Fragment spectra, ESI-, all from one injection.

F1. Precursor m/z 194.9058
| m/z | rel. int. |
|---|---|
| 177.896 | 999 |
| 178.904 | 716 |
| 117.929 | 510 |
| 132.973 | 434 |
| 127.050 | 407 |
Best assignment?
Reads as inorganic or metal-containing ion. Eluted at 297 s. CE 40.

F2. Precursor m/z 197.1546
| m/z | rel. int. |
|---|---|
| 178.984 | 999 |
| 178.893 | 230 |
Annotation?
Tentative composition C12H21O2-. Some main peaks are unassigned, so the spectrum may be mixed. The spectrum may be mixed. Eluted at 300 s. CE 40.

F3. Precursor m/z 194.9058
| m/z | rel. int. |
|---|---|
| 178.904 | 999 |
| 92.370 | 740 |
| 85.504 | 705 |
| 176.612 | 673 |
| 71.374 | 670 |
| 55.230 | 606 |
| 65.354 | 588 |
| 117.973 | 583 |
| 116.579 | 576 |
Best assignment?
Reads as inorganic or metal-containing ion. A better scan would help confirm this. Eluted at 302 s. CE 40.

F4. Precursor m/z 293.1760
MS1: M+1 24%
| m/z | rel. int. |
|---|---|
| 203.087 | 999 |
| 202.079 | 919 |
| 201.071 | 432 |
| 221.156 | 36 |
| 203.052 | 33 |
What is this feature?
Tentative composition C17H25O4-. Some main peaks are unassigned, so the spectrum may be mixed. Eluted at 307 s. CE 40.

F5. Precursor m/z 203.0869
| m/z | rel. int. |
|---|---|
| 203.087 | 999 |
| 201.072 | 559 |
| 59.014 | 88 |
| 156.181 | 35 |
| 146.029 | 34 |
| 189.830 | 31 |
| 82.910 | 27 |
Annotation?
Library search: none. Ranked ion formulas (unconfirmed): C16H11- 0.67. Top candidate: [M-H]- of C16H12. The spectrum may be mixed. Eluted at 307 s. CE 40.

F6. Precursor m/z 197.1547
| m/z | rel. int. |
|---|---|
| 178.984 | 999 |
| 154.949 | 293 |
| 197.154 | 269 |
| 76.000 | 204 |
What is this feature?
Tentative composition C12H21O2-. Some main peaks are unassigned, so the spectrum may be mixed. The spectrum may be mixed. Eluted at 308 s. CE 40.

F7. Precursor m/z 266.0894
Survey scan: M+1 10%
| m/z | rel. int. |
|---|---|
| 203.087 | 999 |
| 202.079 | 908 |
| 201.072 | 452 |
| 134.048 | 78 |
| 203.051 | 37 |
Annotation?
Tentative composition C10H12N5O4-. Some main peaks are unassigned, so the spectrum may be mixed. Eluted at 308 s. CE 50.

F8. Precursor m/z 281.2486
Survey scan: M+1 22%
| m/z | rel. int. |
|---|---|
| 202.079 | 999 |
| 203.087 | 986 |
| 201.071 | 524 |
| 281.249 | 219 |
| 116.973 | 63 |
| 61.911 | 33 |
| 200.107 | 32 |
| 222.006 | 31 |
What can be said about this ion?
Composition C18H33O2-; not identified further. Some main peaks are unassigned, so the spectrum may be mixed. Eluted at 311 s. CE 40.

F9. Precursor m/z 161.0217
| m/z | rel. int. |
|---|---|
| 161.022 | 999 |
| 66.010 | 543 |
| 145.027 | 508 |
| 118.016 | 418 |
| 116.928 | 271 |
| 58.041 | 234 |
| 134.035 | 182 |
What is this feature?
Tentative composition C5HN6O-. The spectrum may be mixed. Eluted at 313 s. CE 40.

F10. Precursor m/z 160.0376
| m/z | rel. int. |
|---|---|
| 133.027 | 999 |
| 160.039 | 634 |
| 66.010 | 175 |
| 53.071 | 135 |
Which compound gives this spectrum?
Ion C5H2N7-, likely [M-H]- of C5H3N7; structure open. The spectrum may be mixed. Eluted at 313 s. CE 40.
Ranked candidates for C5H3N7 [M-H]-: N#Cc1nnc2ncnn2c1N: 0.28; 8-diazopurin-6-amine, [N-]=[N+]=C1N=c2ncnc(N)c2=N1: 0.06; [4-(cyanoamino)triazin-5-yl]cyanamide, N#CNc1cnnnc1NC#N: 0.05; c1nc2nncn2c2n[nH]nc12: 0.05; other: 0.56

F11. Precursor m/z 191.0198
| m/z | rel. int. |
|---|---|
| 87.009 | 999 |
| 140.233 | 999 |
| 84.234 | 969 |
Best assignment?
Composition C6H7O7-; not identified further. A better scan would help confirm this. Some main peaks are unassigned, so the spectrum may be mixed. Eluted at 324 s. CE 30.

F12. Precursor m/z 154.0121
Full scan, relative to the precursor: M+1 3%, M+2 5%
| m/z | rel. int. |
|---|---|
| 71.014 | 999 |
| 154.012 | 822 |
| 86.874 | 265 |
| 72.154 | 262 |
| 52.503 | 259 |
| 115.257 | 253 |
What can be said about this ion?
Tentative composition C4H5NNaO4-. This ion alone may not settle the call. Eluted at 327 s. CE 40.

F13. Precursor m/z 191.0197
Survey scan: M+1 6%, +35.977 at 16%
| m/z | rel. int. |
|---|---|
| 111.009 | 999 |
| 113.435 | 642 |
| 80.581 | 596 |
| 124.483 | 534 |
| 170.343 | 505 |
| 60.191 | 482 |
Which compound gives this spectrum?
Composition C6H7O7-; not identified further. A better scan would help confirm this. Some main peaks are unassigned, so the spectrum may be mixed. Eluted at 330 s. CE 30.

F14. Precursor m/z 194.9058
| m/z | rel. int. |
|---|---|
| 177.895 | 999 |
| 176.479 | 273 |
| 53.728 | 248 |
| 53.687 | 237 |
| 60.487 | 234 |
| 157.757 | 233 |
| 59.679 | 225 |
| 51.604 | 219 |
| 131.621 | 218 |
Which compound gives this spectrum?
Reads as inorganic or metal-containing ion. A better scan would help confirm this. Eluted at 331 s. CE 40.

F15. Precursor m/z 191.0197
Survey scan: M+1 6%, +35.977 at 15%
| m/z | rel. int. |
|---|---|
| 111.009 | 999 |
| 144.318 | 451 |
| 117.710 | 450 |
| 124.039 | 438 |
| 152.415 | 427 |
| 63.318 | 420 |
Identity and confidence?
Composition C6H7O7-; not identified further. A better scan would help confirm this. Some main peaks are unassigned, so the spectrum may be mixed. Eluted at 335 s. CE 30.

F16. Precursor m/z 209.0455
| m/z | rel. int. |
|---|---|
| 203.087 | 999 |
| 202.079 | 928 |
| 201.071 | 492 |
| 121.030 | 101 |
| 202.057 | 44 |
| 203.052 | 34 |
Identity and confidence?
Ion C10H9O5-, likely [M-H]- of C10H10O5; structure open. Some main peaks are unassigned, so the spectrum may be mixed. The spectrum may be mixed. Eluted at 336 s. CE 40.

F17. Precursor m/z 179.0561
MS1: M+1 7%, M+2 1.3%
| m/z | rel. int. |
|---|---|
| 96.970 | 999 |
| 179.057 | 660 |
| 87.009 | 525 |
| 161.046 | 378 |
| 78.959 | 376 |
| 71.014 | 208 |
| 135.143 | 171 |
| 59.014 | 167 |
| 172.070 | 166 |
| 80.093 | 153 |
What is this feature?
Composition C6H11O6-; not identified further. Eluted at 342 s. CE 30.

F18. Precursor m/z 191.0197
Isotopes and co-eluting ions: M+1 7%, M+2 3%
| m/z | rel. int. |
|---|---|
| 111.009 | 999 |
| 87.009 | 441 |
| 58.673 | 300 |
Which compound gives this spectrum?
[M-H]- of C6H8O7; probably Citric acid, O=C(O)CC(O)(CC(=O)O)C(=O)O or a near isomer. A better scan would help confirm this. Eluted at 346 s. CE 30.
Ranked candidates for C6H8O7 [M-H]-: Citric acid, O=C(O)CC(O)(CC(=O)O)C(=O)O: 0.44; 2-(dioxiran-3-ylmethyl)-2-hydroxybutanedioic acid, O=C(O)CC(O)(CC1OO1)C(=O)O: 0.10; 2-(1-hydroperoxyethenyl)-2-hydroxybutanedioic acid, C=C(OO)C(O)(CC(=O)O)C(=O)O: 0.04; other: 0.42
Peak formulas, by exact mass: 87.009 C3H3O3-; 111.009 C5H3O3- (CH4O4 lost)

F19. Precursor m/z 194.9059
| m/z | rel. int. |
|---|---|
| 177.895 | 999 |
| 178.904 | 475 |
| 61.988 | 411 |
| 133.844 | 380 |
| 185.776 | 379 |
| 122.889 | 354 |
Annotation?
Reads as inorganic or metal-containing ion. Eluted at 348 s. CE 40.

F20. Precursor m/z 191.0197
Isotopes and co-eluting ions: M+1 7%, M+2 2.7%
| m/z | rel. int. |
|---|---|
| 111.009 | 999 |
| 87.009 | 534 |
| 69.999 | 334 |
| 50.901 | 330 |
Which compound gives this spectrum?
[M-H]- of C6H8O7; probably Citric acid, O=C(O)CC(O)(CC(=O)O)C(=O)O or a near isomer. Eluted at 352 s. CE 30.
Ranked candidates for C6H8O7 [M-H]-: Citric acid, O=C(O)CC(O)(CC(=O)O)C(=O)O: 0.49; 2-(dioxiran-3-ylmethyl)-2-hydroxybutanedioic acid, O=C(O)CC(O)(CC1OO1)C(=O)O: 0.15; Glucaro-1,4-lactone, O=C1OC(C(O)C(=O)O)C(O)C1O: 0.05; other: 0.31
Peak formulas, by exact mass: 87.009 C3H3O3-; 111.009 C5H3O3- (CH4O4 lost)

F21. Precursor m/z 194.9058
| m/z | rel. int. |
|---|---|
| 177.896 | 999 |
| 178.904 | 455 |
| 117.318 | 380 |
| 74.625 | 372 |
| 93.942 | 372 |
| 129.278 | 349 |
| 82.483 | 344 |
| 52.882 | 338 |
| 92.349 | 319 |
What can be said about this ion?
Reads as inorganic or metal-containing ion. A better scan would help confirm this. Eluted at 353 s. CE 40.

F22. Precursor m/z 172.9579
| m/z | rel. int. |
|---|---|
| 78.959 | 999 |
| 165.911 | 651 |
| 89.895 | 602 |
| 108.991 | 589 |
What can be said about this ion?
Reads as inorganic or metal-containing ion. Eluted at 356 s. CE 40.

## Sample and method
Mass spectrometer: Thermo Orbitrap Exploris 120
Study design: Intestinal epithelial cell-specific TIGAR knockout mice were compared with floxed control mice to test whether accumulation of 6-phosphogluconate and lactate seen in TIGAR-knockout cells is conserved in vivo. Colon tissue from three mice per genotype was analysed by untargeted metabolomics.
Run type: pooled QC
Method: QC scan range m/z 150-400
Sample metadata: material: Colon; chromatography: HILIC; Atlantis Premier BEH Z-HILIC Column (2.1 × 100 mm, 1.7 μm)
Title: Untargeted metabolomics of the colon tissues from TIGARf/f mice and TIGARf/fVil1-Cre mice
Accession: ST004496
